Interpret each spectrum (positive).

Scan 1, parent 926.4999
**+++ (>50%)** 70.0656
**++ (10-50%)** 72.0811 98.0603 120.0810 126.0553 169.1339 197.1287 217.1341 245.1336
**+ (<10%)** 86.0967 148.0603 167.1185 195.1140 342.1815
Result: [M+H]+ of C45H67N9O12; a weak lead is CCC(C)C(NC(=O)C(Cc1ccccc1)NC(=O)C1CCCN1C(=O)C1CCCN1C(=O)C(N)C(C)C)C(=O)NC(CCC(N)=O)C(=O)N1CCCC1C(=O)NC(CCC(=O)O)C(=O)O or something close to it. Estimated probability 0.52. RT = 328 s.
Peak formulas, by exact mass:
  70.0656 C4H8N+
  72.0811 C4H10N+
  86.0967 C5H12N+
  98.0603 C5H8NO+
  120.0810 C8H10N+
  126.0553 C6H8NO2+
  148.0603 C5H10NO4+
  169.1339 C9H17N2O+
  195.1140 C10H15N2O2+
  197.1287 C10H17N2O2+
  217.1341 C13H17N2O+
  245.1336 C19H17+
  342.1815 C19H24N3O3+
Ranked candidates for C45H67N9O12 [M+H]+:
  CCC(C)C(NC(=O)C(Cc1ccccc1)NC(=O)C1CCCN1C(=O)C1CCCN1C(=O)C(N)C(C)C)C(=O)NC(CCC(N)=O)C(=O)N1CCCC1C(=O)NC(CCC(=O)O)C(=O)O: 0.15
  CC(C)CC(NC(=O)C(Cc1ccccc1)NC(=O)C1CCCN1C(=O)C1CCCN1C(=O)C(N)C(C)C)C(=O)NC(CCC(N)=O)C(=O)N1CCCC1C(=O)NC(CCC(=O)O)C(=O)O (in silico): 0.04
  not listed: 0.81

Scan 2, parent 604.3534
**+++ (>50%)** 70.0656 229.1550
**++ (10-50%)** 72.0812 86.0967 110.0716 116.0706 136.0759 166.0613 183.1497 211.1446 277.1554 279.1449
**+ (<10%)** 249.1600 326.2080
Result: Ion formula probably C26H54NO14+. A better scan would help confirm this. Estimated probability 0.55. RT = 331 s.
Peak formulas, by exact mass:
  279.1449 C12H23O7+

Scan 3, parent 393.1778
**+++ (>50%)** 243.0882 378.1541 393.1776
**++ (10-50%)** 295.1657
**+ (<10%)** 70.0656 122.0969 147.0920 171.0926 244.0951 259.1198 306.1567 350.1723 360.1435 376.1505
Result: Likely Cc1cc2c(cc1C)N(CC(O)C(O)C(O)CO)c1[nH]c(=O)[nH]c(=O)c1N2C (C18H24N4O6, [M+H]+). Estimated probability 0.72. RT = 331 s.
Peak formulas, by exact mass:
  70.0656 C4H8N+
  122.0969 C8H12N+
  147.0920 C9H11N2+
  171.0926 C11H11N2+
  243.0882 C12H11N4O2+
  295.1657 C15H23N2O4+
  350.1723 C17H24N3O5+
  360.1435 C17H20N4O5+•
  376.1505 C18H22N3O6+
  378.1541 C17H22N4O6+•
  393.1776 C18H25N4O6+ precursor
Ranked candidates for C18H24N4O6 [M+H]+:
  Cc1cc2c(cc1C)N(CC(O)C(O)C(O)CO)c1[nH]c(=O)[nH]c(=O)c1N2C: 0.72
  not listed: 0.28

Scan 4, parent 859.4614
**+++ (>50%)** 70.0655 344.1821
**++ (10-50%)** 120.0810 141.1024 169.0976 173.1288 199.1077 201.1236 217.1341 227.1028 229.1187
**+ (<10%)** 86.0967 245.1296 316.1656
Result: Ion C41H63N8O12+, likely [M+H]+ of C41H62N8O12; structure open. Estimated probability 0.83. RT = 333 s.
Peak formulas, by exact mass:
  70.0655 C4H8N+
  86.0967 C5H12N+
  120.0810 C8H10N+
  141.1024 C7H13N2O+
  169.0976 C8H13N2O2+
  173.1288 C8H17N2O2+
  199.1077 C9H15N2O3+
  201.1236 C9H17N2O3+
  217.1341 C13H17N2O+
  227.1028 C10H15N2O4+
  229.1187 C10H17N2O4+
  245.1296 C14H17N2O2+
  316.1656 C17H22N3O3+
  344.1821 C15H26N3O6+

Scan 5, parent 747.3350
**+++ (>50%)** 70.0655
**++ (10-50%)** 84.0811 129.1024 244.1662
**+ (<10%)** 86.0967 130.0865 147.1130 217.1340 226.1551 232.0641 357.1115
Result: Low-mass fragments fit 147.1130 C6H15N2O2+, 129.1024 C6H13N2O+, 84.0811 C5H10N+, 70.0655 C4H8N+. Commonly read as 70.0655 (proline immonium), though other structures fit. RT = 334 s

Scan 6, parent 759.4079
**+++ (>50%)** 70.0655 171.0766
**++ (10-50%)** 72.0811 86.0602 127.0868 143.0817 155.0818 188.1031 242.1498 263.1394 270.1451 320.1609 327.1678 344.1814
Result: Low-mass fragments fit 171.0766 C7H11N2O3+, 155.0818 C7H11N2O2+, 143.0817 C6H11N2O2+, 127.0868 C6H11N2O+, 86.0602 C4H8NO+, 72.0811 C4H10N+, 70.0655 C4H8N+. Commonly read as 70.0655 (proline immonium), though other structures fit. RT = 334 s

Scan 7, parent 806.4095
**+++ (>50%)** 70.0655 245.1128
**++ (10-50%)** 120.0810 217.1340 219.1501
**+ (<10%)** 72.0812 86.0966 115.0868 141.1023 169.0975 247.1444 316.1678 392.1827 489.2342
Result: [M+H]+ of C41H55N7O10; probably CC(NC(=O)C(NC(=O)C(N)Cc1ccccc1)C(C)C)C(=O)N1CCCC1C(=O)NC(Cc1ccccc1)C(=O)N1CCCC1C(=O)NC(CCC(=O)O)C(=O)O or a near isomer. Estimated probability 0.74. RT = 334 s.
Peak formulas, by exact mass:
  70.0655 C4H8N+
  72.0812 C4H10N+
  120.0810 C8H10N+
  141.1023 C7H13N2O+
  169.0975 C8H13N2O2+
  217.1340 C13H17N2O+
  219.1501 C13H19N2O+
  245.1128 C10H17N2O5+
  247.1444 C14H19N2O2+
  489.2342 C24H33N4O7+
Ranked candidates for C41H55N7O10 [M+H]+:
  CC(NC(=O)C(NC(=O)C(N)Cc1ccccc1)C(C)C)C(=O)N1CCCC1C(=O)NC(Cc1ccccc1)C(=O)N1CCCC1C(=O)NC(CCC(=O)O)C(=O)O: 0.74
  not listed: 0.26

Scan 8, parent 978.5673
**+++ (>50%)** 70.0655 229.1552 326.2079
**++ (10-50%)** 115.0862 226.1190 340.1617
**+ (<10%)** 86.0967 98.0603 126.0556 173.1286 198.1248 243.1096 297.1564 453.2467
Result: Ion formula probably C45H76N11O13+. Estimated probability 0.59. RT = 335 s.
Peak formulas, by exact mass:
  70.0655 C4H8N+
  86.0967 C5H12N+
  98.0603 C5H8NO+
  115.0862 C5H11N2O+
  126.0556 C6H8NO2+
  173.1286 C8H17N2O2+
  198.1248 C9H16N3O2+
  226.1190 C10H16N3O3+
  229.1552 C11H21N2O3+
  297.1564 C13H21N4O4+
  326.2079 C16H28N3O4+

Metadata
Organism or sample type: E. coli strain K12
Acquired on: Q Exactive
Study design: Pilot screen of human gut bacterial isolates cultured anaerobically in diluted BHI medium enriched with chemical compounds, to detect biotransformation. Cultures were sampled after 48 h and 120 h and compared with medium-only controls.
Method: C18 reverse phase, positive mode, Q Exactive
Time: 120 h
Extract: methanol-water (1:1)
Medium: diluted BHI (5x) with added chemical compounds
Setting: anaerobic culture
Data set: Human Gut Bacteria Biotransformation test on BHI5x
